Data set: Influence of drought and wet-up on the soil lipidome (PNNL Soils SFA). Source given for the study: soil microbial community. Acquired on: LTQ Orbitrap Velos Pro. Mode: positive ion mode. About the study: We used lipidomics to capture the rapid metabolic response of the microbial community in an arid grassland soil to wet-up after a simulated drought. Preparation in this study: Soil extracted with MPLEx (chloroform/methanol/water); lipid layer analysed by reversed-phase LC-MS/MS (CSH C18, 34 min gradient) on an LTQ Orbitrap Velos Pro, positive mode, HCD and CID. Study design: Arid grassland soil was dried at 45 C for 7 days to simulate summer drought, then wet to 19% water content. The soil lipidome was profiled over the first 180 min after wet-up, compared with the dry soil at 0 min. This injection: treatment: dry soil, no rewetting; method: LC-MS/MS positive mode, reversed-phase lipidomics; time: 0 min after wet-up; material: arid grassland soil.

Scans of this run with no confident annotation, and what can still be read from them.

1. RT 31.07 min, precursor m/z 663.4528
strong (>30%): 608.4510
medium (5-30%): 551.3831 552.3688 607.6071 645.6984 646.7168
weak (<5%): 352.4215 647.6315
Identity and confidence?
Composition C42H64O4P+; not identified further. This scan alone may not settle the call. Some main peaks are unassigned, so the spectrum may be mixed.

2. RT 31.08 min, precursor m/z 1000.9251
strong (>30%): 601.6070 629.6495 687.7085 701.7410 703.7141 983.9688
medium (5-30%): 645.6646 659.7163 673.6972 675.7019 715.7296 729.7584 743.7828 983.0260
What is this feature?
Ion formula probably C64H122NO6+.

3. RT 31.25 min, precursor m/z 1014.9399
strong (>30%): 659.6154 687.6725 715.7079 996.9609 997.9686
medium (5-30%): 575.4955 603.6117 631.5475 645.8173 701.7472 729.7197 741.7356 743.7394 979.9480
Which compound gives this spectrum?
Ion formula probably C65H124NO6+.

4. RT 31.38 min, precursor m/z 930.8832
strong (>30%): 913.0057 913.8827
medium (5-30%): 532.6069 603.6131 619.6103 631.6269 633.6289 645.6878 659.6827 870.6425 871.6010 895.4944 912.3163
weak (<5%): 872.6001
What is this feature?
Ion formula probably C60H116NO5+.

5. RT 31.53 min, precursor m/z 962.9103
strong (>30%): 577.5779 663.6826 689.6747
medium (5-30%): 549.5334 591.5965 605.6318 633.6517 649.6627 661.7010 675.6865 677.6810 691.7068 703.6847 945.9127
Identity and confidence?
Ion formula probably C61H120NO6+. This scan alone may not settle the call.

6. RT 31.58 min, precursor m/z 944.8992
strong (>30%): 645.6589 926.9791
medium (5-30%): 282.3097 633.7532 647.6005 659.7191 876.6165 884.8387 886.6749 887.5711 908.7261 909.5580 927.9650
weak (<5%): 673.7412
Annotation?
Ion formula probably C61H118NO5+. This scan alone may not settle the call.

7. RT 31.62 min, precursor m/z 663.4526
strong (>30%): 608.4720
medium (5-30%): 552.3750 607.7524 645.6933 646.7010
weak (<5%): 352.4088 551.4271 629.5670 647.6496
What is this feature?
Composition C42H64O4P+; not identified further. This scan alone may not settle the call. Some main peaks are unassigned, so the spectrum may be mixed.

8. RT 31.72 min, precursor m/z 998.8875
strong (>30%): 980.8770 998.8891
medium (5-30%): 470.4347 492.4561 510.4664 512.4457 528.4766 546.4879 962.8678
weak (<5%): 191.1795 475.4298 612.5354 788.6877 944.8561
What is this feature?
Neutral losses: H2O to 980.8770, 2 H2O to 962.8678. Formula: undetermined. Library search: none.

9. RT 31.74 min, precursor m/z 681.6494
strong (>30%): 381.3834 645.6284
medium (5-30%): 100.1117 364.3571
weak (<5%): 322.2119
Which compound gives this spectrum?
Tentatively CCCCCCC(O)CCCCCCCCCCC(=O)NCCCCCCNC(=O)CCCCCCCCCCC(O)CCCCCC or a related isomer (C42H84N2O4, [M+H]+). Likely class: Fatty Acyls.
Peak formulas, by exact mass: 100.1117 = C6H14N+; 364.3571 = C24H46NO+; 381.3834 = C24H49N2O+; 645.6284 = C42H81N2O2+ (loss of 2 H2O)
Structure candidates for C42H84N2O4 [M+H]+, most likely first: CCCCCCC(O)CCCCCCCCCCC(=O)NCCCCCCNC(=O)CCCCCCCCCCC(O)CCCCCC 0.59; something else 0.41

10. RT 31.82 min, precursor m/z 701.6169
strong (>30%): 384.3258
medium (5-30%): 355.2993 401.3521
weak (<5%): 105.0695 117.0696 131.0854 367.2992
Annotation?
Tentatively CCCCCCC(O)CCCCCCCCCCC(=O)NCc1cccc(CNC(=O)CCCCCCCCCCC(O)CCCCCC)c1 or a related isomer (C44H80N2O4, [M+H]+). Likely class: Fatty Acyls.
Peak formulas, by exact mass: 355.2993 = C25H39O+; 367.2992 = C26H39O+; 384.3258 = C26H42NO+; 401.3521 = C26H45N2O+
Structure candidates for C44H80N2O4 [M+H]+, most likely first: CCCCCCC(O)CCCCCCCCCCC(=O)NCc1cccc(CNC(=O)CCCCCCCCCCC(O)CCCCCC)c1 0.54; something else 0.46

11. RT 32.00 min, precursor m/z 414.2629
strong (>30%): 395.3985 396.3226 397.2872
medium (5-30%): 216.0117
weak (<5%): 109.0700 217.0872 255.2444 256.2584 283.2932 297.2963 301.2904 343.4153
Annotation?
Composition C25H36NO4+; not identified further. This scan alone may not settle the call. Some main peaks are unassigned, so the spectrum may be mixed.

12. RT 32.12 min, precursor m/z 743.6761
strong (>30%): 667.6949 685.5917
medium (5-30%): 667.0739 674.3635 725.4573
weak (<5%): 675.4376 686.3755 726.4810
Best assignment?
Ion formula probably C49H88N2NaO+. This scan alone may not settle the call. Some main peaks are unassigned, so the spectrum may be mixed.

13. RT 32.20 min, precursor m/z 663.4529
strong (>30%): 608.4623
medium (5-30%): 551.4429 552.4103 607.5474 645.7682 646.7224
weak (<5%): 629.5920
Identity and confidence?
Composition C42H64O4P+; not identified further. This scan alone may not settle the call. Some main peaks are unassigned, so the spectrum may be mixed.

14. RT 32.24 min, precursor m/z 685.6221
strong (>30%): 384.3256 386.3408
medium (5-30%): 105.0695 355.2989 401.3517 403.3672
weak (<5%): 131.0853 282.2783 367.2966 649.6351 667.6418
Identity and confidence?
Ion formula probably C44H81N2O3+.
Peak formulas, by exact mass: 105.0695 = C8H9+; 355.2989 = C25H39O+; 384.3256 = C26H42NO+; 386.3408 = C26H44NO+; 401.3517 = C26H45N2O+; 403.3672 = C26H47N2O+
Structure candidates for C44H80N2O3 [M+H]+, most likely first: CCCCCCCCCCCCCCCCCC(=O)NCc1cccc(CNC(=O)CCCCCCCCCCC(O)CCCCCC)c1 0.15; CCCCCCCCCCCCCCCCCC(=O)NCc1ccc(CNC(=O)CCCCCCCCCCC(O)CCCCCC)cc1 (in silico) 0.04; something else 0.81

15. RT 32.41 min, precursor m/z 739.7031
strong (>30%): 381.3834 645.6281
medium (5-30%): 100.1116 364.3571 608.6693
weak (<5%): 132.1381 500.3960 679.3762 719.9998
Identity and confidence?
Formula candidates: C49H91N2O2+, score 0.57. Assuming C49H91N2O2+: fragment formulas: 645.6281 C42H81N2O2+, 608.6693 C41H86NO+, 381.3834 C24H49N2O+, 364.3571 C24H46NO+, 100.1116 C6H14N+. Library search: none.
